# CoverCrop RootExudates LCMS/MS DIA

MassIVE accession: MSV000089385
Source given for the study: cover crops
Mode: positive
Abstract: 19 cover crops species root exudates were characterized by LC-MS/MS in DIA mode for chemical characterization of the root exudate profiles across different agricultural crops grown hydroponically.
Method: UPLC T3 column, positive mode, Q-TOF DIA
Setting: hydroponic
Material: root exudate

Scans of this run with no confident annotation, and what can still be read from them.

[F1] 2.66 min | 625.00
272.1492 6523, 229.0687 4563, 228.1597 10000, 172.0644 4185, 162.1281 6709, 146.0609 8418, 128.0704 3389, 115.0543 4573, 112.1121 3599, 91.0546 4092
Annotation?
Reads as inorganic or metal-containing ion. A better scan would help confirm this.

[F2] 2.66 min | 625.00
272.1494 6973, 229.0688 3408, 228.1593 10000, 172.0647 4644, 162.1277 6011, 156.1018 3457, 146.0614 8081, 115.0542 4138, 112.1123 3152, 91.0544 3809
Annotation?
Reads as inorganic or metal-containing ion. A better scan would help confirm this.

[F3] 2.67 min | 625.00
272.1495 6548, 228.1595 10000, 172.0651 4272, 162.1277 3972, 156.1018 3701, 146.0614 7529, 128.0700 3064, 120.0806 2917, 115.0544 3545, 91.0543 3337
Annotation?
Reads as inorganic or metal-containing ion. A better scan would help confirm this.

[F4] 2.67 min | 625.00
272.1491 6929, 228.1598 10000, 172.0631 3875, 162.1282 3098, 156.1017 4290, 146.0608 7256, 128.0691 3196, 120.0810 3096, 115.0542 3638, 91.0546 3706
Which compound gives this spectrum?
Reads as inorganic or metal-containing ion. A better scan would help confirm this.

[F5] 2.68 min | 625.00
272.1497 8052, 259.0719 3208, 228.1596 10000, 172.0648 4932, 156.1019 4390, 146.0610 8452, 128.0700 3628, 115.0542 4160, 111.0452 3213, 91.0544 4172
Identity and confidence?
Reads as inorganic or metal-containing ion. A better scan would help confirm this.

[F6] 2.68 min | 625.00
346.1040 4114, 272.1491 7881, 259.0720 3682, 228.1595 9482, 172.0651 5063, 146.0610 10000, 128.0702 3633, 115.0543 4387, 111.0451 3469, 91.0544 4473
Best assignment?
Reads as inorganic or metal-containing ion. A better scan would help confirm this.

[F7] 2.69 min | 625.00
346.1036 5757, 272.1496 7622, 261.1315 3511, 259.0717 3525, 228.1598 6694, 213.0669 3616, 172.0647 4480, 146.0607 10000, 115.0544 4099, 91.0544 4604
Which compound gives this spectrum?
Reads as inorganic or metal-containing ion. A better scan would help confirm this.

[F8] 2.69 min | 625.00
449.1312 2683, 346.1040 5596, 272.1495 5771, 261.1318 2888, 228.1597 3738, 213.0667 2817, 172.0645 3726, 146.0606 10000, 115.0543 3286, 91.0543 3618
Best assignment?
Reads as inorganic or metal-containing ion. A better scan would help confirm this.

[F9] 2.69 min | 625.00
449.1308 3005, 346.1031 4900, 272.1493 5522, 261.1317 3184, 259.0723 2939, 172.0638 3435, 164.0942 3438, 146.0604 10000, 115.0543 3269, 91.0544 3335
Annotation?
Reads as inorganic or metal-containing ion. A better scan would help confirm this.

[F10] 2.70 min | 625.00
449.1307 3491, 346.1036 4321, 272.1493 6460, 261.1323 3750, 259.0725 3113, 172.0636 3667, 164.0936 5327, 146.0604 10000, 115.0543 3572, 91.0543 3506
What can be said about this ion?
Reads as inorganic or metal-containing ion. A better scan would help confirm this.

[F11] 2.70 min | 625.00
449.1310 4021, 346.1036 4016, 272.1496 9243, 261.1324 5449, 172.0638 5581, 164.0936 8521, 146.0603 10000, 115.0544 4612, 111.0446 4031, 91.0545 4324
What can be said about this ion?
Reads as inorganic or metal-containing ion. A better scan would help confirm this.

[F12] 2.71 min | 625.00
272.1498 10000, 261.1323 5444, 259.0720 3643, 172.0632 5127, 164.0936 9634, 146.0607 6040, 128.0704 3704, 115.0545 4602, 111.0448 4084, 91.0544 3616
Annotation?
Reads as inorganic or metal-containing ion. A better scan would help confirm this.

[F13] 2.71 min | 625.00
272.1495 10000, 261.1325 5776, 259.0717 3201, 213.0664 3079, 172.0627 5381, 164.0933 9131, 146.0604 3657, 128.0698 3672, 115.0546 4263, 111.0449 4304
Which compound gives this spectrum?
Reads as inorganic or metal-containing ion. A better scan would help confirm this.

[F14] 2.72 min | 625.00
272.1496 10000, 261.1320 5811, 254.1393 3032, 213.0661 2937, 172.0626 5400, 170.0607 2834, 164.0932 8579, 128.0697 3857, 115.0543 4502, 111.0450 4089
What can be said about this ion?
Reads as inorganic or metal-containing ion. A better scan would help confirm this.

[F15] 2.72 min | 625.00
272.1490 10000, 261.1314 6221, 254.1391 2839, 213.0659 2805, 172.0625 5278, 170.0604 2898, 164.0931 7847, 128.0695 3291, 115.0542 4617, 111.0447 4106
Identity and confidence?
Reads as inorganic or metal-containing ion. A better scan would help confirm this.

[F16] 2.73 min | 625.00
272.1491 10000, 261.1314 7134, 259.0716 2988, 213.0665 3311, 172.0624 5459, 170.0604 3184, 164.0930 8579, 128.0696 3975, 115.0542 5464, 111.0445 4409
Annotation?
Reads as inorganic or metal-containing ion. A better scan would help confirm this.

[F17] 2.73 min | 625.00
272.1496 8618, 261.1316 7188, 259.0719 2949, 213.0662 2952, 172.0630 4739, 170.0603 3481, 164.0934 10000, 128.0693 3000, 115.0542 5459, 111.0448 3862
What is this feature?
Reads as inorganic or metal-containing ion. A better scan would help confirm this.

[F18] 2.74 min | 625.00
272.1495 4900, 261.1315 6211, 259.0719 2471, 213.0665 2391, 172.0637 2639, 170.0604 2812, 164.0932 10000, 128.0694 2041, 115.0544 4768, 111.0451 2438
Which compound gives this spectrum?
Reads as inorganic or metal-containing ion. A better scan would help confirm this.

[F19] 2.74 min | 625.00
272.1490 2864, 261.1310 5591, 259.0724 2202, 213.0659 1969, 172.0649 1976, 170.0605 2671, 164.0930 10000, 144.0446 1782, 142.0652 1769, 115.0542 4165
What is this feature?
Reads as inorganic or metal-containing ion. A better scan would help confirm this.

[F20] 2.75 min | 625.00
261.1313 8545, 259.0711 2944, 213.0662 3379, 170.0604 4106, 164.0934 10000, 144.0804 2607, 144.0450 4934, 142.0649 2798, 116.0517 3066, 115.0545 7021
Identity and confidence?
Reads as inorganic or metal-containing ion. A better scan would help confirm this.

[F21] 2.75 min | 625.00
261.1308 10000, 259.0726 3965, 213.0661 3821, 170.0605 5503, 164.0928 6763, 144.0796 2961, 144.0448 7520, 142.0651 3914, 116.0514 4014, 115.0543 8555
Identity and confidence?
Reads as inorganic or metal-containing ion. A better scan would help confirm this.

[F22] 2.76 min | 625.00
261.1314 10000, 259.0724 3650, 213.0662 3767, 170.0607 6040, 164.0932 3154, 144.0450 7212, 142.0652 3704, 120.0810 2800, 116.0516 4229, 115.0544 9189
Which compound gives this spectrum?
Reads as inorganic or metal-containing ion. A better scan would help confirm this.

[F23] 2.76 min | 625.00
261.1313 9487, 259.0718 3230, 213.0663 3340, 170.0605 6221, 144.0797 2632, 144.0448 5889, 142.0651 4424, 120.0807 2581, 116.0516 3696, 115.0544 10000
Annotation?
Reads as inorganic or metal-containing ion. A better scan would help confirm this.

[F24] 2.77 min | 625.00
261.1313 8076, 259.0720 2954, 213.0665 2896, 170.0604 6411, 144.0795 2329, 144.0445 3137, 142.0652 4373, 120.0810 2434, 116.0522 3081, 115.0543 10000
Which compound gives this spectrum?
Reads as inorganic or metal-containing ion. A better scan would help confirm this.

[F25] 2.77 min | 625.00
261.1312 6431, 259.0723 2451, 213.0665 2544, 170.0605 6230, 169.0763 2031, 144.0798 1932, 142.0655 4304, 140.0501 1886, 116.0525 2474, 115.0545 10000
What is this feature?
Reads as inorganic or metal-containing ion. A better scan would help confirm this.

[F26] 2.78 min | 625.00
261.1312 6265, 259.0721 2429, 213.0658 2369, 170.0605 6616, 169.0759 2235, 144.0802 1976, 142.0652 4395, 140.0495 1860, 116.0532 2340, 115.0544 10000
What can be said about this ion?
Reads as inorganic or metal-containing ion. A better scan would help confirm this.

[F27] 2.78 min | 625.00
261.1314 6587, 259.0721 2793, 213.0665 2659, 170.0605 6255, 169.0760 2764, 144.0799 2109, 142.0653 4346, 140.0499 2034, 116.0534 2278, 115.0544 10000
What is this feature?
Reads as inorganic or metal-containing ion. A better scan would help confirm this.

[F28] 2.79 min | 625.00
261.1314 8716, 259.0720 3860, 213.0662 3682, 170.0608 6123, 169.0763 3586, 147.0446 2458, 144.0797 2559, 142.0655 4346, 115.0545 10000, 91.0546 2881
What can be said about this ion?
Reads as inorganic or metal-containing ion. A better scan would help confirm this.

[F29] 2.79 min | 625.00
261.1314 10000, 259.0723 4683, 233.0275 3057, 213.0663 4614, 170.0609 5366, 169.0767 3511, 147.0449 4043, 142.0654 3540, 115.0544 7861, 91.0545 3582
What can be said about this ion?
Reads as inorganic or metal-containing ion. A better scan would help confirm this.

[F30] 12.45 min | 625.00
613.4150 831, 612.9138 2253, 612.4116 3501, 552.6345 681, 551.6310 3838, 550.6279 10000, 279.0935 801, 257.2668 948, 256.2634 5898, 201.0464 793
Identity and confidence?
Reads as siloxane background ion. A better scan would help confirm this.

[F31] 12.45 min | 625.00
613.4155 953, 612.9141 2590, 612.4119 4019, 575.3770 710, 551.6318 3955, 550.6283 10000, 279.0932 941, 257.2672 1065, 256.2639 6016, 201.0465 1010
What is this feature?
Reads as siloxane background ion. A better scan would help confirm this.

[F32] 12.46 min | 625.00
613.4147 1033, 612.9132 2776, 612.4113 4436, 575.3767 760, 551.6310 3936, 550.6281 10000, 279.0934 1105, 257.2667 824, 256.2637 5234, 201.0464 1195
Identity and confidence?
Reads as siloxane background ion. A better scan would help confirm this.

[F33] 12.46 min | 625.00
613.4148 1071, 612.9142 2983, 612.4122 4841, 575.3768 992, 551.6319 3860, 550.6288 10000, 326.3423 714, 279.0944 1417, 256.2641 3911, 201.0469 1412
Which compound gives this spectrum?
Reads as siloxane background ion. A better scan would help confirm this.

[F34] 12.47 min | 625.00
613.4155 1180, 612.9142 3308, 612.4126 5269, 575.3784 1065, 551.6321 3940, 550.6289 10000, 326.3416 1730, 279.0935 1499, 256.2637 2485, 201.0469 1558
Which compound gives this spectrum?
Reads as siloxane background ion. A better scan would help confirm this.
